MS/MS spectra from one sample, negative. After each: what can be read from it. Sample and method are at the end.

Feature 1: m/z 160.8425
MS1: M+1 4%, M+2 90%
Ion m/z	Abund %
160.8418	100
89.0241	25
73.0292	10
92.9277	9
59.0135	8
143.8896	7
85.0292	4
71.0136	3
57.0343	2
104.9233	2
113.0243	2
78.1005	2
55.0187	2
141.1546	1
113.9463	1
No confident formula. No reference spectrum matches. Observed at 76 s. Energy setting: 35.

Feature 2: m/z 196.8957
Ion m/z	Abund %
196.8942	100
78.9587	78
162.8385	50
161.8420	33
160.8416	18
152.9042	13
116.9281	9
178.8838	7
Likely inorganic or metal-containing ion. Observed at 77 s. Energy setting: 35.

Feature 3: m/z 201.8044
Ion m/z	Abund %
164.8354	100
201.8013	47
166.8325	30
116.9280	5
Likely inorganic or metal-containing ion. The spectrum may be mixed. Observed at 77 s. Energy setting: 35.

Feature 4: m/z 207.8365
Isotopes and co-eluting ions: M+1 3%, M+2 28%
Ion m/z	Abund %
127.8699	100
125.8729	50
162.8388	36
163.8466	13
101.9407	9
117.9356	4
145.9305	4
Likely inorganic or metal-containing ion. Observed at 77 s. Energy setting: 35.

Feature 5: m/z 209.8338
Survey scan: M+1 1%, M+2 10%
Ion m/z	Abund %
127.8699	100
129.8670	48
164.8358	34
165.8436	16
Likely inorganic or metal-containing ion. Observed at 78 s. Energy setting: 35.

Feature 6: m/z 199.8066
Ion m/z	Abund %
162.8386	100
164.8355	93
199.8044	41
Likely inorganic or metal-containing ion. Observed at 78 s. Energy setting: 35.

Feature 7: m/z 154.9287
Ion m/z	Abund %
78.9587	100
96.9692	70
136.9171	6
Likely inorganic or metal-containing ion. Observed at 78 s. Energy setting: 35.

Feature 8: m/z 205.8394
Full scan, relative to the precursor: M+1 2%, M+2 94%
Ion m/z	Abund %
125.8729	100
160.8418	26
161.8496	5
Likely inorganic or metal-containing ion. Observed at 78 s. Energy setting: 35.

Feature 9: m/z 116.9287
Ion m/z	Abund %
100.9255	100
Likely inorganic or metal-containing ion. Observed at 78 s. Energy setting: 35.

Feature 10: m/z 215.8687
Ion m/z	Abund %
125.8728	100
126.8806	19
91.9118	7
Likely inorganic or metal-containing ion. Observed at 78 s. Energy setting: 35.

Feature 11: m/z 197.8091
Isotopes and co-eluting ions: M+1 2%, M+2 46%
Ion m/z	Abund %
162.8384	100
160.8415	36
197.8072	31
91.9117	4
Likely inorganic or metal-containing ion. Observed at 79 s. Energy setting: 35.

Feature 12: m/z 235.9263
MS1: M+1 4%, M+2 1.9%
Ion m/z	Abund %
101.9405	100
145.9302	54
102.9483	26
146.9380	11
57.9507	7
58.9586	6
Likely inorganic or metal-containing ion. Observed at 79 s. Energy setting: 35.

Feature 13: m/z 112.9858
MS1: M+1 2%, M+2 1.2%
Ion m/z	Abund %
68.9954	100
Tentatively Trifluoroacetic acid, O=C(O)C(F)(F)F or a related isomer (C2HF3O2, [M-H]-). Likely class: Carboxylic acids and derivatives. Observed at 79 s. Energy setting: 35.
Peak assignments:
68.9954 CF3- loss of CO2
Ranked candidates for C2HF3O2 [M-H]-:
Trifluoroacetic acid, O=C(O)C(F)(F)F: 0.49
none of these: 0.51

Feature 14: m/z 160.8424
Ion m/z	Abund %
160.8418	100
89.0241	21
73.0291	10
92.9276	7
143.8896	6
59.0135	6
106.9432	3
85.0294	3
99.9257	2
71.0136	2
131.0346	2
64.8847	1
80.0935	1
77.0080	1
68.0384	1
No confident formula. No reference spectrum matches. Observed at 79 s. Energy setting: 35.

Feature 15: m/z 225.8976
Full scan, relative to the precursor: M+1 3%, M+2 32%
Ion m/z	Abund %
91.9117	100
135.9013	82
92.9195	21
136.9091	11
Likely inorganic or metal-containing ion. Observed at 79 s. Energy setting: 35.

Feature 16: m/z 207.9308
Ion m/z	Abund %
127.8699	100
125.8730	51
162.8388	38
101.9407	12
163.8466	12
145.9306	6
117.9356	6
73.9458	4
Likely inorganic or metal-containing ion. The spectrum may be mixed. Observed at 80 s. Energy setting: 35.

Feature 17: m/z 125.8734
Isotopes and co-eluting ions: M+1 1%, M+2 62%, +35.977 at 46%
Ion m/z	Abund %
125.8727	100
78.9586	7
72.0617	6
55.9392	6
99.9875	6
Likely inorganic or metal-containing ion. Observed at 80 s. Energy setting: 35.

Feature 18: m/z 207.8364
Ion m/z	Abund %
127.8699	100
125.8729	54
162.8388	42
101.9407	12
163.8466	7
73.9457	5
Likely inorganic or metal-containing ion. Observed at 80 s. Energy setting: 35.

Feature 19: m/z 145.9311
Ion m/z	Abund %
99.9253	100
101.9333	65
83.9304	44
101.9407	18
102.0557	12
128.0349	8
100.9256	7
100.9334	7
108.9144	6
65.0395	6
Likely inorganic or metal-containing ion. Observed at 81 s. Energy setting: 35.

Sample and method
Sample origin: Homo sapiens
MS platform: Thermo Orbitrap Fusion Lumos Tribrid
Clinical group: leukemia
Material: pre-infusion CD19 CAR-T cells
Method: reversed-phase negative mode
Sample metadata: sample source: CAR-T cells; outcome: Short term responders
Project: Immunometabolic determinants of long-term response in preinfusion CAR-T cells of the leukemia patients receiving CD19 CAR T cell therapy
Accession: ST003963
